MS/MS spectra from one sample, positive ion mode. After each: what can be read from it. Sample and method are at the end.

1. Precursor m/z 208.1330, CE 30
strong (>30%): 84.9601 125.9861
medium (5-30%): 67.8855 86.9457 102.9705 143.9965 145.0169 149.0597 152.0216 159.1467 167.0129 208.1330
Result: Ion formula probably C12H18NO2+. This spectrum alone may not be enough to confirm it. Some main peaks are unassigned, so the spectrum may be mixed. The spectrum may be mixed. tR 1528 s.

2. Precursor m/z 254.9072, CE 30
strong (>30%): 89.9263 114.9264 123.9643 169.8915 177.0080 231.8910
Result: Reads as inorganic or metal-containing ion. (p = 0.65) The spectrum may be mixed. tR 1528 s.

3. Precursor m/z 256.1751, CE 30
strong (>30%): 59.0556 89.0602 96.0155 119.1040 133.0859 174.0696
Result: [M+NH4]+ of C10H22O6; best candidate, uncertain: pentaethylene glycol, OCCOCCOCCOCCOCCO. The spectrum may be mixed. tR 1529 s.

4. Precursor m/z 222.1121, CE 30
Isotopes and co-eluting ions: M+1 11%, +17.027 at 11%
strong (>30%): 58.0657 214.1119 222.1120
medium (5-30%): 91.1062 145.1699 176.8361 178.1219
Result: Losses from the precursor: CO2 to 178.1219. Low-mass fragments fit 58.0657 C3H8N+. Formula: undetermined. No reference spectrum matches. tR 1529 s.

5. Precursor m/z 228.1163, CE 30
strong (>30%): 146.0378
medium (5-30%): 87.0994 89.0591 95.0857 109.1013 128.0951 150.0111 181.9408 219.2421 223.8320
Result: Low-mass fragments fit 109.1013 C8H13+, 95.0857 C7H11+. Formula: undetermined. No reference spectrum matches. The spectrum may be mixed. tR 1529 s.

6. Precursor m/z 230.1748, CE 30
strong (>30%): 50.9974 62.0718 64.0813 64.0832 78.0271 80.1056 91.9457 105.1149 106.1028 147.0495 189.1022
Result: Ion formula probably C12H24NO3+. Some main peaks are unassigned, so the spectrum may be mixed. The spectrum may be mixed. tR 1530 s.

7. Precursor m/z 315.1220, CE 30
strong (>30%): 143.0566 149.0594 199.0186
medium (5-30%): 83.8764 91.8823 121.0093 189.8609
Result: Ion formula probably C18H19O5+. Some main peaks are unassigned, so the spectrum may be mixed. The spectrum may be mixed. tR 1530 s.

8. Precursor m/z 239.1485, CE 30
strong (>30%): 89.0601 [C4H9O2+] 105.0337 [C7H5O+] 212.8138
medium (5-30%): 59.0497 [C3H7O+] 61.0638 61.9495 63.9584 128.0390 133.0854 [C6H13O3+] 145.9073 162.0684 163.0751 207.9431
Result: [M+H]+ of C10H22O6; best candidate, uncertain: pentaethylene glycol, OCCOCCOCCOCCOCCO. This spectrum alone may not be enough to confirm it. (p = 0.60) The spectrum may be mixed. tR 1531 s.
Possible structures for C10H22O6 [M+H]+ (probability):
  pentaethylene glycol, OCCOCCOCCOCCOCCO (60%)
  something else (40%)

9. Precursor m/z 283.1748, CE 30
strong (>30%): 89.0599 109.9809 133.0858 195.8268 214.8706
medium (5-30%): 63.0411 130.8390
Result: Ion formula probably C12H27O7+. Some main peaks are unassigned, so the spectrum may be mixed. The spectrum may be mixed. tR 1531 s.

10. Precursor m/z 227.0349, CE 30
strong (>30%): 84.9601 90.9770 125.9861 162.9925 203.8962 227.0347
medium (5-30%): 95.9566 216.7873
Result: Reads as inorganic or metal-containing ion. (p = 0.80) The spectrum may be mixed. tR 1531 s.

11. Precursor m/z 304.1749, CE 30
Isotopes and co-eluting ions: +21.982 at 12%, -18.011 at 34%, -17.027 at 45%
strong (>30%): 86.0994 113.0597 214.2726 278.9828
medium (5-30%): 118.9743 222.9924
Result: [M+NH4]+ of C14H22O6; best candidate, uncertain: C=C(C)C(=O)OCCOCCOCCOC(=O)C(=C)C. Some main peaks are unassigned, so the spectrum may be mixed. tR 1531 s.

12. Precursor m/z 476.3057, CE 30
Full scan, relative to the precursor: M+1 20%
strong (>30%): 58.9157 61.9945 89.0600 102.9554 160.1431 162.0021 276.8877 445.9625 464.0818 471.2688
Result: [M+NH4]+ of C20H42O11; best candidate, uncertain: decaethylene glycol, OCCOCCOCCOCCOCCOCCOCCOCCOCCOCCO. Some main peaks are unassigned, so the spectrum may be mixed. tR 1532 s.

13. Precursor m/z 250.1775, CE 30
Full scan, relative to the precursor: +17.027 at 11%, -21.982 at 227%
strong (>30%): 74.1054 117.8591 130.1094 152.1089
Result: The ion is C13H25NNaO2+. Another ion of the same compound would help confirm this. Some main peaks are unassigned, so the spectrum may be mixed. tR 1533 s.

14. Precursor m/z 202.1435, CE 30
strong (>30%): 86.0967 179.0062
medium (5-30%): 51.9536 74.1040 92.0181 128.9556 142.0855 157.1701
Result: Low-mass fragments fit 86.0967 C5H12N+. Formula: undetermined. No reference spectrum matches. The spectrum may be mixed. tR 1533 s.

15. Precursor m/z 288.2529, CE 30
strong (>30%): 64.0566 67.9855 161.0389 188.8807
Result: Ion formula probably C16H34NO3+. Some main peaks are unassigned, so the spectrum may be mixed. The spectrum may be mixed. tR 1533 s.

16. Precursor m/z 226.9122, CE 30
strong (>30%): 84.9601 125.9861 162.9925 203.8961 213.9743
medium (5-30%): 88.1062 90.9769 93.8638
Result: Reads as inorganic or metal-containing ion. (p = 0.80) The spectrum may be mixed. tR 1534 s.

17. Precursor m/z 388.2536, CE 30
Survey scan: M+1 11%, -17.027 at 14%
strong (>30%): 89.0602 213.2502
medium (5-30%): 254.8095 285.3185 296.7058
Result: Ion formula probably C16H38NO9+. Some main peaks are unassigned, so the spectrum may be mixed. tR 1535 s.

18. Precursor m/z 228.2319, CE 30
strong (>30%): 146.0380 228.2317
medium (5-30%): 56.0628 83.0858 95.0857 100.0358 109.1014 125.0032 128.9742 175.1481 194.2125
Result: Ion formula probably C14H30NO+. Some main peaks are unassigned, so the spectrum may be mixed. The spectrum may be mixed. tR 1536 s.

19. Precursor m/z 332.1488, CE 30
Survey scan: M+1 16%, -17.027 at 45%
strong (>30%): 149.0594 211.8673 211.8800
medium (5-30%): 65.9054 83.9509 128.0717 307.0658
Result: Ion formula probably C18H22NO5+. Some main peaks are unassigned, so the spectrum may be mixed. tR 1536 s.

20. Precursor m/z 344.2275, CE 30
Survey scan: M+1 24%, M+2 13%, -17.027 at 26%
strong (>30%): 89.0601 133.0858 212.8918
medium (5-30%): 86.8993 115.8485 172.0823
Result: Ion formula probably C14H34NO8+. Some main peaks are unassigned, so the spectrum may be mixed. tR 1536 s.

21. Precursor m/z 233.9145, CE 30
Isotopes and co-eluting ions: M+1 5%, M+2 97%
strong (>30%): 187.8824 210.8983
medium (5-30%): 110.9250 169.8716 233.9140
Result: Reads as inorganic or metal-containing ion. (p = 0.80). tR 1537 s.

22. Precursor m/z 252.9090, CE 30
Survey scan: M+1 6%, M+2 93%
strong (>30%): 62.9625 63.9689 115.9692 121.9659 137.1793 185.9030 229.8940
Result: Reads as inorganic or metal-containing ion. (p = 0.65). tR 1537 s.

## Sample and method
MS platform: Thermo Q Exactive HF-X Orbitrap
This injection: run type: pooled QC; method: reversed phase C30, polarity switching; sample source: Plasma VLDL Fraction; chromatography: Reversed phase; Thermo Accucore C30 (150 x 2.1 mm, 2.6 µm); material: Blood (plasma); sec fraction: QC Pool
Project: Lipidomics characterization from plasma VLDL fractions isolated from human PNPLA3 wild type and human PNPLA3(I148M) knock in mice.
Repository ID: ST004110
